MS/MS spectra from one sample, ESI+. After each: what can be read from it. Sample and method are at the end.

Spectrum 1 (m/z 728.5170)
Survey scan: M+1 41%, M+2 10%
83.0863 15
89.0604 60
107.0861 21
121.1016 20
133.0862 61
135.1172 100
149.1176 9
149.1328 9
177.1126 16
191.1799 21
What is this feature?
Best ion formula, uncertain: C36H74NO13+. The call may need more than this one scan. (p = 0.81). Elutes at 2.8 min. CE 27.5.
Structure candidates for C36H70O13 [M+NH4]+, most likely first: CCCCCCCCCC(=O)OCCOCCOCCOCCOCCOCCOCCOCCOCCOCCOC(=O)CCCCC, p=0.12; CCCCC(CC)C(=O)OCCOCCOCCOCCOCCOCCOCCOCCOCCOCCOC(=O)C(CC)CCCC, p=0.08; CCCCCCCC(=O)OCCOCCOCCOCCOCCOCCOCCOCCOCCOCCOC(=O)C(CC)CCCC, p=0.04; other, p=0.76
Peaks: 83.0863: C6H11+; 89.0604: C4H9O2+; 107.0861: C8H11+; 133.0862: C6H13O3+; 177.1126: C8H17O4+; 191.1799: C14H23+

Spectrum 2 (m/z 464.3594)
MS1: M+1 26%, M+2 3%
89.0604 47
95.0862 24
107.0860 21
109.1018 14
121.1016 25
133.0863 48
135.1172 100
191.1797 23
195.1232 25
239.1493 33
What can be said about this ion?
Best ion formula, uncertain: C24H50NO7+. The call may need more than this one scan. (p = 0.81). Elutes at 2.8 min. CE 27.5.
Structure candidates for C24H46O7 [M+NH4]+, most likely first: Tetraethylene glycol di(2-ethylhexanoate), CCCCC(CC)C(=O)OCCOCCOCCOCCOC(=O)C(CC)CCCC, p=0.48; 2-[2-[2-(2-octanoyloxyethoxy)ethoxy]ethoxy]ethyl octanoate, CCCCCCCC(=O)OCCOCCOCCOCCOC(=O)CCCCCCC, p=0.03; other, p=0.49
Peaks: 95.0862: C7H11+; 107.0860: C8H11+; 109.1018: C8H13+; 191.1797: C14H23+; 195.1232: C8H19O5+; 239.1493: C10H23O6+

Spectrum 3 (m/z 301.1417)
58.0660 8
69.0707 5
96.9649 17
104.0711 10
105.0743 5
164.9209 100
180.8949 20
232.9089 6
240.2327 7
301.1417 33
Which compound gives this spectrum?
Ion formula C16H22NaO4+; adduct and structure open. This ion alone may not settle the call. Some main peaks are unassigned, so the spectrum may be mixed. The spectrum may be mixed. Elutes at 2.8 min. CE 27.5.

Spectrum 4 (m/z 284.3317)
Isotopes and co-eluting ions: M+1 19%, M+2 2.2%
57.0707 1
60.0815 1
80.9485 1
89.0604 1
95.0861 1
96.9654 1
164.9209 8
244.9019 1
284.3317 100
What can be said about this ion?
Best ion formula, uncertain: C19H42N+. The call may need more than this one scan. Elutes at 2.8 min. CE 27.5.

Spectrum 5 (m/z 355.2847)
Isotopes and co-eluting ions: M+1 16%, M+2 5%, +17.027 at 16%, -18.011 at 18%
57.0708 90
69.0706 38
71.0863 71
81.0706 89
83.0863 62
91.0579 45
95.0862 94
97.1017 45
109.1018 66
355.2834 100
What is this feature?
Low-mass fragments fit 109.1018 C8H13+, 97.1017 C7H13+, 95.0862 C7H11+, 83.0863 C6H11+, 81.0706 C6H9+, 71.0863 C5H11+, 69.0706 C5H9+. No formula scored well. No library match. Elutes at 2.8 min. CE 27.5.

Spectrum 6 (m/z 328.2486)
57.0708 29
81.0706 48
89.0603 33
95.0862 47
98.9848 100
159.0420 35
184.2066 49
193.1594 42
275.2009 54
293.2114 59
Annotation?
Best ion formula, uncertain: C18H34NO4+. (p = 0.84) The spectrum may be mixed. Elutes at 2.8 min. CE 27.5.
Peaks: 57.0708: C4H9+; 81.0706: C6H9+; 95.0862: C7H11+; 184.2066: C12H26N+; 193.1594: C13H21O+

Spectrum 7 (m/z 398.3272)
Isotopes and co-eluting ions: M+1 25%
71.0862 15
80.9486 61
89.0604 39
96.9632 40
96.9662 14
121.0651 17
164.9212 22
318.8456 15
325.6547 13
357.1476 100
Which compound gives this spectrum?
Best ion formula, uncertain: C23H44NO4+. A better scan would help confirm this. Some main peaks are unassigned, so the spectrum may be mixed. Elutes at 2.7 min. CE 27.5.

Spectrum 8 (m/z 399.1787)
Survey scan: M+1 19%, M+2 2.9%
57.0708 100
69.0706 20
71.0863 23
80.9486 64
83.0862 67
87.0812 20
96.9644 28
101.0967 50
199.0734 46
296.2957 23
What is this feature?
Likely Tributyl citrate, CCCCOC(=O)CC(O)(CC(=O)OCCCC)C(=O)OCCCC (C18H32O7, [M+K]+). Class: Carboxylic acids and derivatives. This ion alone may not settle the call. (p = 0.77). Elutes at 2.8 min. CE 27.5.
Peaks: 57.0708: C4H9+; 69.0706: C5H9+; 71.0863: C5H11+; 83.0862: C6H11+; 87.0812: C5H11O+; 101.0967: C6H13O+; 199.0734: C8H16KO3+

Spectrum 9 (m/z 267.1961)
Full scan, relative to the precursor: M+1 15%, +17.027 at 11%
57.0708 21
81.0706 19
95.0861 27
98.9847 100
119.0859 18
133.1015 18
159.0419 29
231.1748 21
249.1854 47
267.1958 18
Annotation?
Ion formula C16H27O3+; adduct and structure open. (p = 0.96). Elutes at 2.8 min. CE 27.5.
Peaks: 57.0708: C4H9+; 81.0706: C6H9+; 95.0861: C7H11+; 119.0859: C9H11+; 133.1015: C10H13+; 231.1748: C16H23O+ (2 H2O lost); 249.1854: C16H25O2+ (H2O lost); 267.1958: precursor

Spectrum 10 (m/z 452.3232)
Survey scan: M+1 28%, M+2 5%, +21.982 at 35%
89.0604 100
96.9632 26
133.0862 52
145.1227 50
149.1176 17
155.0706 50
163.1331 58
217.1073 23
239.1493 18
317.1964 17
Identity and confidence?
Likely Bis[2-(2-butoxyethoxy)ethyl] hexandioate, CCCCOCCOCCOC(=O)CCCCC(=O)OCCOCCOCCCC (C22H42O8, [M+NH4]+). (p = 0.71). Elutes at 2.8 min. CE 27.5.
Structure candidates for C22H42O8 [M+NH4]+, most likely first: Bis[2-(2-butoxyethoxy)ethyl] hexandioate, CCCCOCCOCCOC(=O)CCCCC(=O)OCCOCCOCCCC, p=0.71; other, p=0.29
Peaks: 89.0604: C4H9O2+; 133.0862: C6H13O3+; 145.1227: C8H17O2+; 155.0706: C8H11O3+; 163.1331: C8H19O3+; 217.1073: C10H17O5+; 239.1493: C10H23O6+

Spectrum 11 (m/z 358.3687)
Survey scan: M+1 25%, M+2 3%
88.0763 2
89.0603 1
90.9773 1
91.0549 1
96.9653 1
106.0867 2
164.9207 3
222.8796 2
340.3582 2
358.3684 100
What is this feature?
Ion formula C22H48NO2+; adduct and structure open. Elutes at 2.8 min. CE 27.5.

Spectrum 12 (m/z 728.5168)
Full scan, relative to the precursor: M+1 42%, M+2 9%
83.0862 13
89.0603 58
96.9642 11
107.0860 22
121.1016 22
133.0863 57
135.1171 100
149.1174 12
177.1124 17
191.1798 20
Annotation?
Best ion formula, uncertain: C36H74NO13+. The call may need more than this one scan. (p = 0.81). Elutes at 2.6 min. CE 27.5.
Structure candidates for C36H70O13 [M+NH4]+, most likely first: CCCCCCCCCC(=O)OCCOCCOCCOCCOCCOCCOCCOCCOCCOCCOC(=O)CCCCC, p=0.12; CCCCC(CC)C(=O)OCCOCCOCCOCCOCCOCCOCCOCCOCCOCCOC(=O)C(CC)CCCC, p=0.08; CCCCCCCC(=O)OCCOCCOCCOCCOCCOCCOCCOCCOCCOCCOC(=O)C(CC)CCCC, p=0.04; other, p=0.76
Peaks: 83.0862: C6H11+; 89.0603: C4H9O2+; 107.0860: C8H11+; 133.0863: C6H13O3+; 177.1124: C8H17O4+; 191.1798: C14H23+

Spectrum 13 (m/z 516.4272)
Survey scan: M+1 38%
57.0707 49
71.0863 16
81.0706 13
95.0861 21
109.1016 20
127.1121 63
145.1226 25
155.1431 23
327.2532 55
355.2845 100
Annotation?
Ion formula C29H58NO6+; adduct and structure open. Class: Glycerolipids. (p = 1.00). Elutes at 2.8 min. CE 27.5.
Peaks: 57.0707: C4H9+; 71.0863: C5H11+; 81.0706: C6H9+; 95.0861: C7H11+; 109.1016: C8H13+; 127.1121: C8H15O+; 145.1226: C8H17O2+; 155.1431: C10H19O+

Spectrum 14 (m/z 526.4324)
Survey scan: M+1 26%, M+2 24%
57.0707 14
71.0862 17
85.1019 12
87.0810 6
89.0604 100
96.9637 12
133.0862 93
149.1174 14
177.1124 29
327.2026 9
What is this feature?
Tentatively CCCCCCCCCCCCCOCCOCCOCCOCCOCCOCCOCCO or a related isomer (C27H56O8, [M+NH4]+). Class: Organooxygen compounds. (p = 0.68). Elutes at 2.7 min. CE 27.5.
Structure candidates for C27H56O8 [M+NH4]+, most likely first: CCCCCCCCCCCCCOCCOCCOCCOCCOCCOCCOCCO, p=0.68; CC(C)CCCCCCCCCCOCCOCCOCCOCCOCCOCCOCCO, p=0.04; other, p=0.28
Peaks: 57.0707: C4H9+; 71.0862: C5H11+; 85.1019: C6H13+; 87.0810: C5H11O+; 327.2026: C14H31O8+

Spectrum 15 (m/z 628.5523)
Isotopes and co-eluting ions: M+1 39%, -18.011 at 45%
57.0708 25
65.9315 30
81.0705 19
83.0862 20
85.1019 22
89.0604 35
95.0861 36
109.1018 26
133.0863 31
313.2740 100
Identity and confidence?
Ion formula C37H74NO6+; adduct and structure open. Class: Glycerolipids. (p = 0.95). Elutes at 2.8 min. CE 27.5.
Peaks: 57.0708: C4H9+; 81.0705: C6H9+; 83.0862: C6H11+; 85.1019: C6H13+; 95.0861: C7H11+; 109.1018: C8H13+

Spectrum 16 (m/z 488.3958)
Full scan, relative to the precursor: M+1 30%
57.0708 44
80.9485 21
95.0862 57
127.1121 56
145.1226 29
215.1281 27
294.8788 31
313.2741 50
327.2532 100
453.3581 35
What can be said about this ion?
Ion formula C27H54NO6+; adduct and structure open. (p = 0.99). Elutes at 2.8 min. CE 27.5.
Peaks: 57.0708: C4H9+; 95.0862: C7H11+; 127.1121: C8H15O+; 145.1226: C8H17O2+; 215.1281: C11H19O4+; 313.2741: C19H37O3+; 453.3581: C27H49O5+ (H2O + NH3 lost)

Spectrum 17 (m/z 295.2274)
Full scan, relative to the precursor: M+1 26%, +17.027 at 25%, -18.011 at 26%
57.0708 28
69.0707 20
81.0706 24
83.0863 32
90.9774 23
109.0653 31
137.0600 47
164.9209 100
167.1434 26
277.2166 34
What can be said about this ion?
Ion C18H31O3+, likely [M+H]+ of C18H30O3; structure open. (p = 0.77). Elutes at 2.7 min. CE 27.5.
Peaks: 57.0708: C4H9+; 69.0707: C5H9+; 81.0706: C6H9+; 83.0863: C6H11+; 109.0653: C7H9O+; 137.0600: C8H9O2+; 167.1434: C11H19O+; 277.2166: C18H29O2+ (H2O lost)

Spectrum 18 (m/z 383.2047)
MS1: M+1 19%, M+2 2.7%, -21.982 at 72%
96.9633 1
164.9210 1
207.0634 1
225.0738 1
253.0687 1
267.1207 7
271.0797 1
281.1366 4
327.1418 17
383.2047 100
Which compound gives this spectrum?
Likely Tributyl citrate, CCCCOC(=O)CC(O)(CC(=O)OCCCC)C(=O)OCCCC (C18H32O7, [M+Na]+). (p = 0.89). Elutes at 2.6 min. CE 27.5.
Structure candidates for C18H32O7 [M+Na]+, most likely first: Tributyl citrate, CCCCOC(=O)CC(O)(CC(=O)OCCCC)C(=O)OCCCC, p=0.89; tris(2-methylpropyl) 2-hydroxypropane-1,2,3-tricarboxylate, CC(C)COC(=O)CC(O)(CC(=O)OCC(C)C)C(=O)OCC(C)C, p=0.06; other, p=0.05
Peaks: 207.0634: C9H12NaO4+; 225.0738: C9H14NaO5+; 267.1207: C12H20NaO5+; 281.1366: C13H22NaO5+; 327.1418: C14H24NaO7+ (C4H8 lost); 383.2047: precursor

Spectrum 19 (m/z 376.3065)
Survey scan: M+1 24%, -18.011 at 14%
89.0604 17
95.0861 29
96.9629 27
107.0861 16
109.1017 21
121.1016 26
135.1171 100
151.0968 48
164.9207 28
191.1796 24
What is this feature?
Best ion formula, uncertain: C20H42NO5+. (p = 0.67). Elutes at 2.8 min. CE 27.5.
Peaks: 95.0861: C7H11+; 107.0861: C8H11+; 109.1017: C8H13+; 151.0968: C6H15O4+; 191.1796: C14H23+

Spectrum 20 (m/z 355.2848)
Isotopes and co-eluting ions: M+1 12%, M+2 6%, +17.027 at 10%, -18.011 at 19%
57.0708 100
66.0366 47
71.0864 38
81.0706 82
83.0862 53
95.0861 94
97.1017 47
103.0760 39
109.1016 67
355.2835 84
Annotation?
Low-mass fragments fit 109.1016 C8H13+, 103.0760 C5H11O2+, 97.1017 C7H13+, 95.0861 C7H11+, 83.0862 C6H11+, 81.0706 C6H9+, 71.0864 C5H11+. No formula scored well. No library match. Elutes at 2.6 min. CE 27.5.

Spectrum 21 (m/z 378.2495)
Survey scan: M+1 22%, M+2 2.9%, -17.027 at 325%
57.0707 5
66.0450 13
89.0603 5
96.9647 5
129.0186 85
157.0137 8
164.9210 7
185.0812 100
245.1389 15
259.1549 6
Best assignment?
Likely Tributyl citrate, CCCCOC(=O)CC(O)(CC(=O)OCCCC)C(=O)OCCCC (C18H32O7, [M+NH4]+). (p = 0.72). Elutes at 2.7 min. CE 27.5.
Structure candidates for C18H32O7 [M+NH4]+, most likely first: Tributyl citrate, CCCCOC(=O)CC(O)(CC(=O)OCCCC)C(=O)OCCCC, p=0.72; tris(2-methylpropyl) 2-hydroxypropane-1,2,3-tricarboxylate, CC(C)COC(=O)CC(O)(CC(=O)OCC(C)C)C(=O)OCC(C)C, p=0.05; dibutyl 2-(1-butylperoxyethenyl)-2-hydroxybutanedioate, C=C(OOCCCC)C(O)(CC(=O)OCCCC)C(=O)OCCCC, p=0.03; other, p=0.20
Peaks: 57.0707: C4H9+; 89.0603: C4H9O2+; 129.0186: C5H5O4+; 157.0137: C6H5O5+; 185.0812: C9H13O4+; 245.1389: C12H21O5+; 259.1549: C13H23O5+

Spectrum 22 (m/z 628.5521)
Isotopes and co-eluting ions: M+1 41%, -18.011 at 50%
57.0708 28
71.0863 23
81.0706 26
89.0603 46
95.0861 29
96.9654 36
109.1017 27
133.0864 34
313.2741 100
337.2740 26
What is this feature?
Ion formula C37H74NO6+; adduct and structure open. (p = 0.95). Elutes at 2.7 min. CE 27.5.
Peaks: 57.0708: C4H9+; 71.0863: C5H11+; 81.0706: C6H9+; 95.0861: C7H11+; 109.1017: C8H13+

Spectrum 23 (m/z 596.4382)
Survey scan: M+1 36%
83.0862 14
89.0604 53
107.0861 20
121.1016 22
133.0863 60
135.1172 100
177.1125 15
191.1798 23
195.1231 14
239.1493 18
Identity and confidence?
Best ion formula, uncertain: C30H62NO10+. (p = 0.52). Elutes at 2.7 min. CE 27.5.
Peaks: 83.0862: C6H11+; 89.0604: C4H9O2+; 107.0861: C8H11+; 133.0863: C6H13O3+; 177.1125: C8H17O4+; 191.1798: C14H23+; 195.1231: C8H19O5+; 239.1493: C10H23O6+

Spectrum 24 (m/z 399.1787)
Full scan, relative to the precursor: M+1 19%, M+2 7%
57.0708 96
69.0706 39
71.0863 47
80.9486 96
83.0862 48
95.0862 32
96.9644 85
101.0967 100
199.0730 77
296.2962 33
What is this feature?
Likely Tributyl citrate, CCCCOC(=O)CC(O)(CC(=O)OCCCC)C(=O)OCCCC (C18H32O7, [M+K]+). This ion alone may not settle the call. (p = 0.77). Elutes at 2.6 min. CE 27.5.
Peaks: 57.0708: C4H9+; 69.0706: C5H9+; 71.0863: C5H11+; 83.0862: C6H11+; 95.0862: C7H11+; 101.0967: C6H13O+

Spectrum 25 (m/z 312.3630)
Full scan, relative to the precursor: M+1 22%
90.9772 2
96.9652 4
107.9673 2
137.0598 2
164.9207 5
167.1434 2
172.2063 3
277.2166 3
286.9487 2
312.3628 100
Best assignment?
Best ion formula, uncertain: C21H46N+. The call may need more than this one scan. Elutes at 2.8 min. CE 27.5.

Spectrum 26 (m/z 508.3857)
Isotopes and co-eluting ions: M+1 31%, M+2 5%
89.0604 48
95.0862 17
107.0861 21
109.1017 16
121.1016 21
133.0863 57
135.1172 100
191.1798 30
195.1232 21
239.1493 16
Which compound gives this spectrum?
Ion C26H54NO8+, likely [M+NH4]+ of C26H50O8; structure open. (p = 0.78). Elutes at 2.8 min. CE 27.5.
Peaks: 89.0604: C4H9O2+; 95.0862: C7H11+; 107.0861: C8H11+; 109.1017: C8H13+; 133.0863: C6H13O3+; 191.1798: C14H23+; 195.1232: C8H19O5+; 239.1493: C10H23O6+

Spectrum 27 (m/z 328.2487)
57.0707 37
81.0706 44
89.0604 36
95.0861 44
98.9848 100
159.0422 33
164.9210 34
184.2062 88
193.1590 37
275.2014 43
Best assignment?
Ion formula C18H34NO4+; adduct and structure open. (p = 0.98) The spectrum may be mixed. Elutes at 2.6 min. CE 27.5.
Peaks: 57.0707: C4H9+; 81.0706: C6H9+; 95.0861: C7H11+; 184.2062: C12H26N+; 193.1590: C13H21O+; 275.2014: C18H27O2+ (2 H2O + NH3 lost)

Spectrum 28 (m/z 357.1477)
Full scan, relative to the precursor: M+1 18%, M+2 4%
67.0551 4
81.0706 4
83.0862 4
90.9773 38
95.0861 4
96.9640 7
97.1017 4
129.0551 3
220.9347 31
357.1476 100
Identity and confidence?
Low-mass fragments fit 129.0551 C6H9O3+, 97.1017 C7H13+, 95.0861 C7H11+, 83.0862 C6H11+, 81.0706 C6H9+, 67.0551 C5H7+. No formula scored well. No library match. Elutes at 2.7 min. CE 27.5.

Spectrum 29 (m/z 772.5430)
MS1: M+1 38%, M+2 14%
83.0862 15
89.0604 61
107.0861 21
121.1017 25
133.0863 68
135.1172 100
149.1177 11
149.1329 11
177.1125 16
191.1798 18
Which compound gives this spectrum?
Best ion formula, uncertain: C38H78NO14+. The call may need more than this one scan. (p = 0.80). Elutes at 2.6 min. CE 27.5.
Peaks: 83.0862: C6H11+; 89.0604: C4H9O2+; 107.0861: C8H11+; 133.0863: C6H13O3+; 177.1125: C8H17O4+; 191.1798: C14H23+

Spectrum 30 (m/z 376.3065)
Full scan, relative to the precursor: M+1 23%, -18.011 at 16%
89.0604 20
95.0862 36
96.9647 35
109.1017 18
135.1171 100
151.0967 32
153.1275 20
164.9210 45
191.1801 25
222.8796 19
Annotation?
Best ion formula, uncertain: C20H42NO5+. (p = 0.67). Elutes at 2.7 min. CE 27.5.
Peaks: 95.0862: C7H11+; 109.1017: C8H13+; 151.0967: C6H15O4+; 153.1275: C10H17O+; 191.1801: C14H23+

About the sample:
Organism: Homo sapiens
MS platform: Thermo Q Exactive Orbitrap
Clinical group: healthy
Extract: hexane phase (neutral lipids)
Material: adipose tissue
This injection: chromatography: Reversed phase; Thermo Accucore C18 (150 x 2.1mm,2.6um); extraction phase: HEX
Dataset: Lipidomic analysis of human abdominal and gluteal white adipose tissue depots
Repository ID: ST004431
